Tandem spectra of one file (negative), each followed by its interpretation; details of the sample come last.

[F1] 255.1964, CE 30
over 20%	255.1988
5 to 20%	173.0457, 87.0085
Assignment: Best ion formula, uncertain: C15H27O3-. The spectrum may be mixed. Retention 19.2 min.

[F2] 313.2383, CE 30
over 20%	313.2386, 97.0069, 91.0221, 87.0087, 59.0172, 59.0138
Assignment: Best ion formula, uncertain: C18H33O4-. The spectrum may be mixed. Retention 19.2 min.
Assigned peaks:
  m/z 313.2386 C18H33O4- precursor
  m/z 87.0087 C3H3O3-
  m/z 59.0138 C2H3O2-

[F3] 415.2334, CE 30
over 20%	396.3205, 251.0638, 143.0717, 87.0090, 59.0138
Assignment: Best ion formula, uncertain: C21H35O8-. The spectrum may be mixed. Retention 19.1 min.
Assigned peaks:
  m/z 143.0717 C7H11O3-
  m/z 87.0090 C3H3O3-
  m/z 59.0138 C2H3O2-

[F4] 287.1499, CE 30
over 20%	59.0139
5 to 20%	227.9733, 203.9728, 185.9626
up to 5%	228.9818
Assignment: Best ion formula, uncertain: C14H23O6-. The spectrum may be mixed. Retention 19.2 min.
Assigned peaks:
  m/z 59.0139 C2H3O2-

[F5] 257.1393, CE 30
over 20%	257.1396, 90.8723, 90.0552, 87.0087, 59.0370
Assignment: Best ion formula, uncertain: C13H21O5-. This scan alone may not settle the call. The spectrum may be mixed. Retention 19.2 min.

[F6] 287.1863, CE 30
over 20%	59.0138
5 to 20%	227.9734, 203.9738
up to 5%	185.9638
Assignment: Best ion formula, uncertain: C15H27O5-. Another ion of the same compound would help confirm this. The spectrum may be mixed. Retention 19.2 min.
Assigned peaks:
  m/z 59.0138 C2H3O2-

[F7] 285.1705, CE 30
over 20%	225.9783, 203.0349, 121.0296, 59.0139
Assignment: Best ion formula, uncertain: C15H25O5-. The spectrum may be mixed. Retention 19.2 min.
Assigned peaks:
  m/z 121.0296 C7H5O2-
  m/z 59.0139 C2H3O2-

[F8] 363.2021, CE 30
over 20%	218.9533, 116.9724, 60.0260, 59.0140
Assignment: Ion formula C17H31O8-; adduct and structure open. This scan alone may not settle the call. Much of the strong signal is not assigned to this ion. Retention 19.2 min.

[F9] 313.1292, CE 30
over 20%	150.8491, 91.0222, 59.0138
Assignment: Best ion formula, uncertain: C15H21O7-. Another ion of the same compound would help confirm this. The spectrum may be mixed. Retention 19.1 min.
Assigned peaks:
  m/z 59.0138 C2H3O2-

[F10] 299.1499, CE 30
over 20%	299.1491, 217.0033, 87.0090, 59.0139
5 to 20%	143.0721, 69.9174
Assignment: Best ion formula, uncertain: C15H23O6-. Another ion of the same compound would help confirm this. The spectrum may be mixed. Retention 19.1 min.

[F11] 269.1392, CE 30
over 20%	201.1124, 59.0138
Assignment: Best ion formula, uncertain: C14H21O5-. This scan alone may not settle the call. The spectrum may be mixed. Retention 19.2 min.
Assigned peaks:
  m/z 201.1124 C10H17O4- (C4H4O lost)
  m/z 59.0138 C2H3O2-

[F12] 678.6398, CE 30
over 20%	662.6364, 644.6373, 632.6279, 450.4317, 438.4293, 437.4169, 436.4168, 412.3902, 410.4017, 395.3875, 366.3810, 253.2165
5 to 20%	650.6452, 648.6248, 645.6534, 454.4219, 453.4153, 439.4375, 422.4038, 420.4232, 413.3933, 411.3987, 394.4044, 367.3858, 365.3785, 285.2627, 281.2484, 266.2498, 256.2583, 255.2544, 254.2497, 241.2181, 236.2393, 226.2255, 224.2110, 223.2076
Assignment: Best ion formula, uncertain: C43H84NO4-. Retention 19.2 min.

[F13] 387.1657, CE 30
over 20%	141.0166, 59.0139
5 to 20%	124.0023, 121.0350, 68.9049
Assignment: Best ion formula, uncertain: C18H27O9-. Much of the strong signal is not assigned to this ion. The spectrum may be mixed. Retention 19.2 min.

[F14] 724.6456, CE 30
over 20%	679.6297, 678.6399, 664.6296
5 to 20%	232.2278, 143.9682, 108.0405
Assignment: Best ion formula, uncertain: C44H86NO6-. This scan alone may not settle the call. Retention 19.2 min.

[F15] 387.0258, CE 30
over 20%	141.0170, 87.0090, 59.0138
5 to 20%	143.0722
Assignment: Probably not a sample metabolite as such: salt cluster ion, C10H15O10Na4-. The spectrum may be mixed. Retention 19.2 min.

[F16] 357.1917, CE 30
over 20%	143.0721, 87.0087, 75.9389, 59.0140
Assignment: Ion formula C18H29O7-; adduct and structure open. This scan alone may not settle the call. Retention 19.1 min.
Assigned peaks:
  m/z 143.0721 C7H11O3-
  m/z 87.0087 C3H3O3-
  m/z 59.0140 C2H3O2-

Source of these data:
Source: Caenorhabditis elegans
Acquired on: Thermo Orbitrap ID-X Tribrid
Study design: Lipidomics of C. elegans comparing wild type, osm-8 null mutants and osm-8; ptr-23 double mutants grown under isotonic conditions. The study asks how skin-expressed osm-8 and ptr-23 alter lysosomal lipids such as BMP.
Run details: method: negative mode lipidomics, C18; genotype: osm-8(dr170) ptr-23(dr180) double mutant; time: day 1 adult; material: whole worms (day 1 adults); medium: NGM plates with OP50, 51 mM NaCl
Project: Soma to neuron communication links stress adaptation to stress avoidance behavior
